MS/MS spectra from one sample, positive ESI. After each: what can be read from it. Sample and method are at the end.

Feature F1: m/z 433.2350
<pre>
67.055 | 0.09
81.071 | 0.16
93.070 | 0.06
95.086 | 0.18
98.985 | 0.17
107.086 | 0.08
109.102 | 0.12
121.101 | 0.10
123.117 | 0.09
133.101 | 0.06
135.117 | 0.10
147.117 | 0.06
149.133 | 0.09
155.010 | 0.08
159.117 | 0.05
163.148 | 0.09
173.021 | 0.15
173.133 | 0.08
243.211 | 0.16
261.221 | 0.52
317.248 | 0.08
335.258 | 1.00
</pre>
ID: Ion formula C21H38O7P+; adduct and structure open. Class: Glycerophospholipids. RT 7.3 min.
Fragment ions: m/z 261.221 C18H29O+; m/z 243.211 C18H27+; m/z 173.133 C13H17+; m/z 173.021 C3H10O6P+; m/z 163.148 C12H19+; m/z 159.117 C12H15+; m/z 155.010 C3H8O5P+; m/z 149.133 C11H17+; m/z 147.117 C11H15+; m/z 135.117 C10H15+; m/z 133.101 C10H13+; m/z 123.117 C9H15+; m/z 121.101 C9H13+; m/z 109.102 C8H13+; m/z 107.086 C8H11+; m/z 98.985 H4O4P+; m/z 95.086 C7H11+; m/z 93.070 C7H9+; m/z 81.071 C6H9+; m/z 67.055 C5H7+

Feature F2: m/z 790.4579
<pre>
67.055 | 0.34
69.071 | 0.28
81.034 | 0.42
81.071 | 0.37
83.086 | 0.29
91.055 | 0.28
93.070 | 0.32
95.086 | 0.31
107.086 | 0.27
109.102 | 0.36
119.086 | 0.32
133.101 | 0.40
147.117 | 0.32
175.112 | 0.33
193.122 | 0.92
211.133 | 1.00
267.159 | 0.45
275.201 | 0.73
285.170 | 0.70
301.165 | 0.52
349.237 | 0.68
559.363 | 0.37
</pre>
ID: Tentative composition C39H68NO15+. RT 7.4 min.
Fragment ions: m/z 301.165 C15H25O6+; m/z 285.170 C15H25O5+; m/z 275.201 C18H27O2+; m/z 267.159 C15H23O4+; m/z 211.133 C12H19O3+; m/z 193.122 C12H17O2+; m/z 175.112 C12H15O+; m/z 147.117 C11H15+; m/z 133.101 C10H13+; m/z 119.086 C9H11+; m/z 109.102 C8H13+; m/z 107.086 C8H11+; m/z 95.086 C7H11+; m/z 93.070 C7H9+; m/z 91.055 C7H7+; m/z 83.086 C6H11+; m/z 81.071 C6H9+; m/z 81.034 C5H5O+; m/z 69.071 C5H9+; m/z 67.055 C5H7+

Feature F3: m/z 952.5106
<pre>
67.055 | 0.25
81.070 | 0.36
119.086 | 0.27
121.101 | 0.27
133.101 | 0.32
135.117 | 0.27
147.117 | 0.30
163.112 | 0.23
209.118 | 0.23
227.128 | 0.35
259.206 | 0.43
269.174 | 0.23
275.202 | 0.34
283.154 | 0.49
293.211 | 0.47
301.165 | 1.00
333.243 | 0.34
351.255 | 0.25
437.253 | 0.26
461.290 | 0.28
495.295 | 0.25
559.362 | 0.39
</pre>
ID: Tentative composition C45H78NO20+. Class: Steroids and steroid derivatives. RT 7.4 min.
Fragment ions: m/z 495.295 C37H37N+•; m/z 351.255 C21H35O4+; m/z 333.243 C21H33O3+; m/z 301.165 C15H25O6+; m/z 275.202 C18H27O2+; m/z 227.128 C12H19O4+; m/z 209.118 C12H17O3+; m/z 163.112 C11H15O+; m/z 147.117 C11H15+; m/z 135.117 C10H15+; m/z 133.101 C10H13+; m/z 121.101 C9H13+; m/z 119.086 C9H11+; m/z 81.070 C6H9+; m/z 67.055 C5H7+

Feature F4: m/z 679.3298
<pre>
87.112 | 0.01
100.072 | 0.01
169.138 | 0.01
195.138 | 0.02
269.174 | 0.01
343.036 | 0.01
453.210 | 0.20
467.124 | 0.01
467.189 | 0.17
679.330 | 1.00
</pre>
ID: Tentative composition C33H52NaO13+. RT 7.2 min.
Fragment ions: m/z 679.330 precursor; m/z 467.189 C21H32NaO10+; m/z 453.210 C21H34NaO9+; m/z 269.174 C13H26NaO4+; m/z 195.138 C12H19O2+

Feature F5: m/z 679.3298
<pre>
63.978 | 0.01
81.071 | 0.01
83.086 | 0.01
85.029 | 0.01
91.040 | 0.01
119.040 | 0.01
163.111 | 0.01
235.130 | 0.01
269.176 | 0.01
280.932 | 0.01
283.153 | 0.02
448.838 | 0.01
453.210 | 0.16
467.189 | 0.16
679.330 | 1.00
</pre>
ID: Tentative composition C33H52NaO13+. RT 7.3 min.

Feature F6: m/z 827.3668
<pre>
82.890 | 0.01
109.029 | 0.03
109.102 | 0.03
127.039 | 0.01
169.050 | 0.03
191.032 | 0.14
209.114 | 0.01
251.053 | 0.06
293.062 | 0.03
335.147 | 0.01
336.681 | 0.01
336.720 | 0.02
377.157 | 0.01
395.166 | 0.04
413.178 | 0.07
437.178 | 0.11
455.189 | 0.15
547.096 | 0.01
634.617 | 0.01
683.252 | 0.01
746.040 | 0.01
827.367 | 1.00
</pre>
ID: C38H60NaO18+; most likely C38H60O18 as [M+Na]+. No structure assigned. RT 7.2 min.

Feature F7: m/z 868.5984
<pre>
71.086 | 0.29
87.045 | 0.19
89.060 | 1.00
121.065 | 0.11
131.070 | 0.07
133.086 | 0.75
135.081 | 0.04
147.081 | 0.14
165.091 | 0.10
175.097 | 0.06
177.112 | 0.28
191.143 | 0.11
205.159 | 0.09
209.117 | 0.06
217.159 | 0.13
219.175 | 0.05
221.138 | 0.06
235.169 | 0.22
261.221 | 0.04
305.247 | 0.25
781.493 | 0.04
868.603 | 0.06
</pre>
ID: Tentative composition C44H86NO15+. RT 7.3 min.
Ranked candidates for C44H82O15 [M+NH4]+: CCCCCCCCCCc1ccc(OCCOCCOCCOCCOCCOCCOCCOCCOCCOCCOCCOCCOCCOCCO)cc1 (in silico) (0.22); something else (0.78)
Fragment ions: m/z 868.603 precursor; m/z 235.169 C15H23O2+; m/z 221.138 C10H21O5+; m/z 219.175 C15H23O+; m/z 217.159 C15H21O+; m/z 209.117 C12H17O3+; m/z 205.159 C14H21O+; m/z 191.143 C13H19O+; m/z 177.112 C8H17O4+; m/z 175.097 C8H15O4+; m/z 165.091 C10H13O2+; m/z 147.081 C10H11O+; m/z 133.086 C6H13O3+; m/z 131.070 C6H11O3+; m/z 121.065 C8H9O+; m/z 89.060 C4H9O2+; m/z 87.045 C4H7O2+; m/z 71.086 C5H11+

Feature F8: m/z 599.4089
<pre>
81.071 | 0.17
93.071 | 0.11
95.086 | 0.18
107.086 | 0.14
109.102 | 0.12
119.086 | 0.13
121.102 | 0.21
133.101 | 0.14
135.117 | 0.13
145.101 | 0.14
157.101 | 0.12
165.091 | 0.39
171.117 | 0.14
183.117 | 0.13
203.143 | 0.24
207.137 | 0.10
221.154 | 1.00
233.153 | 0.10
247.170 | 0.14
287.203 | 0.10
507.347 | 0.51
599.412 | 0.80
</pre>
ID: Tentative composition C40H55O4+. RT 7.3 min.
Fragment ions: m/z 599.412 precursor; m/z 287.203 C19H27O2+; m/z 247.170 C16H23O2+; m/z 221.154 C14H21O2+; m/z 203.143 C14H19O+; m/z 183.117 C14H15+; m/z 171.117 C13H15+; m/z 165.091 C10H13O2+; m/z 157.101 C12H13+; m/z 145.101 C11H13+; m/z 135.117 C10H15+; m/z 133.101 C10H13+; m/z 121.102 C9H13+; m/z 119.086 C9H11+; m/z 109.102 C8H13+; m/z 107.086 C8H11+; m/z 95.086 C7H11+; m/z 93.071 C7H9+; m/z 81.071 C6H9+

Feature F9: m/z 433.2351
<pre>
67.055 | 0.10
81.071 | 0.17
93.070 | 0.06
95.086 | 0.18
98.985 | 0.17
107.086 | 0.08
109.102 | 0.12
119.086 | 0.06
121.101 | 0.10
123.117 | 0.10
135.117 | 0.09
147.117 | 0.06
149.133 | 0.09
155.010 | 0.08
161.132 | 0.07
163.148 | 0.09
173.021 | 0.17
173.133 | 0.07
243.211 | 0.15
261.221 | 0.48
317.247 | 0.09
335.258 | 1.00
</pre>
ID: Ion formula C21H38O7P+; adduct and structure open. Class: Glycerophospholipids. RT 7.4 min.
Fragment ions: m/z 261.221 C18H29O+; m/z 243.211 C18H27+; m/z 173.133 C13H17+; m/z 173.021 C3H10O6P+; m/z 163.148 C12H19+; m/z 161.132 C12H17+; m/z 155.010 C3H8O5P+; m/z 149.133 C11H17+; m/z 147.117 C11H15+; m/z 135.117 C10H15+; m/z 123.117 C9H15+; m/z 121.101 C9H13+; m/z 119.086 C9H11+; m/z 109.102 C8H13+; m/z 107.086 C8H11+; m/z 98.985 H4O4P+; m/z 95.086 C7H11+; m/z 93.070 C7H9+; m/z 81.071 C6H9+; m/z 67.055 C5H7+

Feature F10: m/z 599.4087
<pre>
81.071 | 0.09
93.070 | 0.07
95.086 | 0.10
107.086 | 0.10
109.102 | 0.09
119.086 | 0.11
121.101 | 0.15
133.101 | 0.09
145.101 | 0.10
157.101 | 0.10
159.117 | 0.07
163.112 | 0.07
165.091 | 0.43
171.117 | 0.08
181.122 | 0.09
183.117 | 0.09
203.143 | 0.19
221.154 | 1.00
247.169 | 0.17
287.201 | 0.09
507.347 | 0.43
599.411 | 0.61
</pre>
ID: Tentative composition C40H55O4+. RT 7.4 min.
Fragment ions: m/z 599.411 precursor; m/z 507.347 C33H47O4+ (loss of C7H8); m/z 287.201 C19H27O2+; m/z 247.169 C16H23O2+; m/z 221.154 C14H21O2+; m/z 203.143 C14H19O+; m/z 183.117 C14H15+; m/z 181.122 C11H17O2+; m/z 171.117 C13H15+; m/z 165.091 C10H13O2+; m/z 163.112 C11H15O+; m/z 159.117 C12H15+; m/z 157.101 C12H13+; m/z 145.101 C11H13+; m/z 133.101 C10H13+; m/z 121.101 C9H13+; m/z 119.086 C9H11+; m/z 109.102 C8H13+; m/z 107.086 C8H11+; m/z 95.086 C7H11+; m/z 93.070 C7H9+; m/z 81.071 C6H9+

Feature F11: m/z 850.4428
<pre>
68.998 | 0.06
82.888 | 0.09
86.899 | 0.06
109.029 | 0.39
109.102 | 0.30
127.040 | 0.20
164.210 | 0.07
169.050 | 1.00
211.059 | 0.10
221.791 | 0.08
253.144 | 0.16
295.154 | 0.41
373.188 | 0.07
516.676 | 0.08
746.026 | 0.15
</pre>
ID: C40H68NO18+; most likely C40H64O18 as [M+NH4]+. No structure assigned. RT 7.2 min.
Fragment ions: m/z 373.188 C18H29O8+; m/z 253.144 C14H21O4+; m/z 169.050 C8H9O4+; m/z 127.040 C6H7O3+; m/z 109.102 C8H13+; m/z 109.029 C6H5O2+; m/z 68.998 C3HO2+

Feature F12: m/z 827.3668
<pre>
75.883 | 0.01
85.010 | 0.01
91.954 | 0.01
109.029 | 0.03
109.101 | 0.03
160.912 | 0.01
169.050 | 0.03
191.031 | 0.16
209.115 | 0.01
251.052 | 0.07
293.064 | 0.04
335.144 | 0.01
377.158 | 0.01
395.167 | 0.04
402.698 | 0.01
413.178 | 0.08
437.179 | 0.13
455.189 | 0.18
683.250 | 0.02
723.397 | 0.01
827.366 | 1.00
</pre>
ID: C38H60NaO18+; most likely C38H60O18 as [M+Na]+. No structure assigned. RT 7.3 min.
Fragment ions: m/z 827.366 precursor; m/z 455.189 C20H32NaO10+; m/z 437.179 C20H30NaO9+; m/z 413.178 C18H30NaO9+; m/z 395.167 C27H23O3+; m/z 377.158 C18H26NaO7+; m/z 335.144 C25H19O+; m/z 293.064 C12H14NaO7+; m/z 209.115 C10H18NaO3+; m/z 191.031 C8H8NaO4+; m/z 169.050 C8H9O4+; m/z 109.101 C8H13+; m/z 109.029 C6H5O2+

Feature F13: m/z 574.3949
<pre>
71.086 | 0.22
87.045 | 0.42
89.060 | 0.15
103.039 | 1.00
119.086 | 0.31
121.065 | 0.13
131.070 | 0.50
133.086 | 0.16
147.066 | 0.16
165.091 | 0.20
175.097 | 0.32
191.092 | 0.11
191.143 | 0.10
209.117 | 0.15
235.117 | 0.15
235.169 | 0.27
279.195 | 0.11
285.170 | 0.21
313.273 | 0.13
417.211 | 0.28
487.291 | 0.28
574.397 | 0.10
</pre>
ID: C30H56NO9+; most likely C30H52O9 as [M+NH4]+. No structure assigned. Class: Benzene and substituted derivatives. RT 7.4 min.
Fragment ions: m/z 574.397 precursor; m/z 487.291 C25H43O9+ (loss of C5H13N); m/z 285.170 C15H25O5+; m/z 235.169 C15H23O2+; m/z 209.117 C12H17O3+; m/z 191.143 C13H19O+; m/z 191.092 C8H15O5+; m/z 175.097 C8H15O4+; m/z 165.091 C10H13O2+; m/z 147.066 C6H11O4+; m/z 133.086 C6H13O3+; m/z 131.070 C6H11O3+; m/z 121.065 C8H9O+; m/z 119.086 C9H11+; m/z 103.039 C4H7O3+; m/z 89.060 C4H9O2+; m/z 87.045 C4H7O2+; m/z 71.086 C5H11+

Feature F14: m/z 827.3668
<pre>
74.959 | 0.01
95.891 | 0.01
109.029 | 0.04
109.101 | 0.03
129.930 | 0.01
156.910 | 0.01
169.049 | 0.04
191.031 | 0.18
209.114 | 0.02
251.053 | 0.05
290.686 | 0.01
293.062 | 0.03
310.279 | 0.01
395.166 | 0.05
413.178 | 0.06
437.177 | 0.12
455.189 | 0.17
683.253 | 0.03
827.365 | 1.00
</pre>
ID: C38H60NaO18+; most likely C38H60O18 as [M+Na]+. No structure assigned. RT 7.3 min.
Fragment ions: m/z 827.365 precursor; m/z 683.253 C30H44NaO16+; m/z 437.177 C29H25O4+; m/z 395.166 C27H23O3+; m/z 251.053 C10H12NaO6+; m/z 191.031 C8H8NaO4+; m/z 169.049 C8H9O4+; m/z 109.101 C8H13+; m/z 109.029 C6H5O2+

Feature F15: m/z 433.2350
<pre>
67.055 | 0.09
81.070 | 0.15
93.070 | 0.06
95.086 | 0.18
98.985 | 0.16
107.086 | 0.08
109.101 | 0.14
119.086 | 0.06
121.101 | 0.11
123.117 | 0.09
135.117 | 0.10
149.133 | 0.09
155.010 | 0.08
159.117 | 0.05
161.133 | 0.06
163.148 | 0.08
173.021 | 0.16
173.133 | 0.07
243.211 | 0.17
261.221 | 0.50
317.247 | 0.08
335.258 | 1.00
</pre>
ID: Ion formula C21H38O7P+; adduct and structure open. RT 7.3 min.

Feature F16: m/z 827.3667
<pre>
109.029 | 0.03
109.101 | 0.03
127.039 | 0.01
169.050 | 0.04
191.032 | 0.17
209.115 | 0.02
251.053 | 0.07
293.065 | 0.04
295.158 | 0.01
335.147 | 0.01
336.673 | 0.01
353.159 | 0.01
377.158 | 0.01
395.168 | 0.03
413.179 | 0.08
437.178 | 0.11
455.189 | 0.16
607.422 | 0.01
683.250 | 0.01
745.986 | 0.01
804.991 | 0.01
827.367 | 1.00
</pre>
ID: C38H60NaO18+; most likely C38H60O18 as [M+Na]+. No structure assigned. RT 7.2 min.
Fragment ions: m/z 827.367 precursor; m/z 455.189 C20H32NaO10+; m/z 413.179 C18H30NaO9+; m/z 395.168 C18H28NaO8+; m/z 377.158 C18H26NaO7+; m/z 353.159 C16H26NaO7+; m/z 335.147 C16H24NaO6+; m/z 251.053 C10H12NaO6+; m/z 209.115 C10H18NaO3+; m/z 191.032 C8H8NaO4+; m/z 169.050 C8H9O4+; m/z 127.039 C6H7O3+; m/z 109.101 C8H13+; m/z 109.029 C6H5O2+

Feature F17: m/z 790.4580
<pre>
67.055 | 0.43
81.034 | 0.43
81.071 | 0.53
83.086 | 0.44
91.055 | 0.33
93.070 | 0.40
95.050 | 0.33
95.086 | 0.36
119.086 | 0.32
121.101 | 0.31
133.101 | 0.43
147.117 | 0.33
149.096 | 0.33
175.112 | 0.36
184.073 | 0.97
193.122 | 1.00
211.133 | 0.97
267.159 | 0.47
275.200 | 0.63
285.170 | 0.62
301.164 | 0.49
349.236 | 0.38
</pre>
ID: Fragments with one fitting formula: 149.096 C10H13O+, 133.101 C10H13+, 119.086 C9H11+, 95.086 C7H11+, 95.050 C6H7O+, 93.070 C7H9+, 91.055 C7H7+, 83.086 C6H11+, 81.071 C6H9+, 81.034 C5H5O+, 67.055 C5H7+. RT 7.4 min.

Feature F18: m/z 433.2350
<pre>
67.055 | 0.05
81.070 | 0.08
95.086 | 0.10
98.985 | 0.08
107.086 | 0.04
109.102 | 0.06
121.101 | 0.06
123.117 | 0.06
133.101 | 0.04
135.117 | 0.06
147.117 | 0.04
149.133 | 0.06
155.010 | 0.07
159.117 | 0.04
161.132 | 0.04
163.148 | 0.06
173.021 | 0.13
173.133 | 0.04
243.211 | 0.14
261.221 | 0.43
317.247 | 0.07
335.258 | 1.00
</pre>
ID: Ion formula C21H38O7P+; adduct and structure open. RT 7.3 min.

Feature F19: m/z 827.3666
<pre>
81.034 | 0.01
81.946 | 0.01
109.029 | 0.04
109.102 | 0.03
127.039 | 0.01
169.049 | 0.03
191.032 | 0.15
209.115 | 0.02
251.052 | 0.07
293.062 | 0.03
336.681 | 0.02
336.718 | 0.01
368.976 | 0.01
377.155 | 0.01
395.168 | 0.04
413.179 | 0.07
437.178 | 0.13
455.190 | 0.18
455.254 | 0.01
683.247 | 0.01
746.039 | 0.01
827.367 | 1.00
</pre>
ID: C38H60NaO18+; most likely C38H60O18 as [M+Na]+. No structure assigned. RT 7.2 min.
Fragment ions: m/z 827.367 precursor; m/z 455.190 C20H32NaO10+; m/z 413.179 C18H30NaO9+; m/z 377.155 C27H21O2+; m/z 368.976 C4H10NaO18+; m/z 209.115 C10H18NaO3+; m/z 191.032 C8H8NaO4+; m/z 169.049 C8H9O4+; m/z 127.039 C6H7O3+; m/z 109.102 C8H13+; m/z 109.029 C6H5O2+

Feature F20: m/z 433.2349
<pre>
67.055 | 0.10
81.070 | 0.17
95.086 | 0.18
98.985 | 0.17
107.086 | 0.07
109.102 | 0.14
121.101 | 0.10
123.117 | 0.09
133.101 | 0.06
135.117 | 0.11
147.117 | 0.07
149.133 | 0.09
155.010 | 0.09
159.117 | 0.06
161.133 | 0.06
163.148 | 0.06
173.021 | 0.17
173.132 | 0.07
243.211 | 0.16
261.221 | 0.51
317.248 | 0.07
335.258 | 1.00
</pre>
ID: Ion formula C21H38O7P+; adduct and structure open. Class: Glycerophospholipids. RT 7.3 min.
Fragment ions: m/z 261.221 C18H29O+; m/z 243.211 C18H27+; m/z 173.132 C13H17+; m/z 173.021 C3H10O6P+; m/z 163.148 C12H19+; m/z 161.133 C12H17+; m/z 159.117 C12H15+; m/z 155.010 C3H8O5P+; m/z 149.133 C11H17+; m/z 147.117 C11H15+; m/z 135.117 C10H15+; m/z 133.101 C10H13+; m/z 123.117 C9H15+; m/z 121.101 C9H13+; m/z 109.102 C8H13+; m/z 107.086 C8H11+; m/z 98.985 H4O4P+; m/z 95.086 C7H11+; m/z 81.070 C6H9+; m/z 67.055 C5H7+

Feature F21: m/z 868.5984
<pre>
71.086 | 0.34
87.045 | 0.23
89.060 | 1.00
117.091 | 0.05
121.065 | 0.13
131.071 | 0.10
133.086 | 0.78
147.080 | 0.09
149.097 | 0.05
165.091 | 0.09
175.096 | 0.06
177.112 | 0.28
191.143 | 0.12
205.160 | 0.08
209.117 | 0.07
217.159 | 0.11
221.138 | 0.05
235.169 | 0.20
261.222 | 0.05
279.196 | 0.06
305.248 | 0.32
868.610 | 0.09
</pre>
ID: Tentative composition C44H86NO15+. RT 7.3 min.
Ranked candidates for C44H82O15 [M+NH4]+: CCCCCCCCCCc1ccc(OCCOCCOCCOCCOCCOCCOCCOCCOCCOCCOCCOCCOCCOCCO)cc1 (in silico) (0.22); something else (0.78)
Fragment ions: m/z 868.610 precursor; m/z 305.248 C20H33O2+; m/z 279.196 C17H27O3+; m/z 261.222 C18H29O+; m/z 235.169 C15H23O2+; m/z 217.159 C15H21O+; m/z 209.117 C12H17O3+; m/z 205.160 C14H21O+; m/z 191.143 C13H19O+; m/z 177.112 C8H17O4+; m/z 175.096 C8H15O4+; m/z 165.091 C10H13O2+; m/z 149.097 C10H13O+; m/z 147.080 C10H11O+; m/z 133.086 C6H13O3+; m/z 131.071 C6H11O3+; m/z 121.065 C8H9O+; m/z 117.091 C6H13O2+; m/z 89.060 C4H9O2+; m/z 87.045 C4H7O2+; m/z 71.086 C5H11+

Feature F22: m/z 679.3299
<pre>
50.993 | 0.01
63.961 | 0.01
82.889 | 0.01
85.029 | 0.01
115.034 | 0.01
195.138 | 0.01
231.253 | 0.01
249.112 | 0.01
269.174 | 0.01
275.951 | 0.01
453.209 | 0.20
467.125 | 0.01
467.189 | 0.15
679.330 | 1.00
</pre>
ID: Tentative composition C33H52NaO13+. RT 7.2 min.

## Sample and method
Organism or sample type: Cercis canadensis
Acquired on: Orbitrap Fusion
Setting: botanical garden, adult live plants
Title: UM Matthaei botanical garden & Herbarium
Keywords: Plant peptides
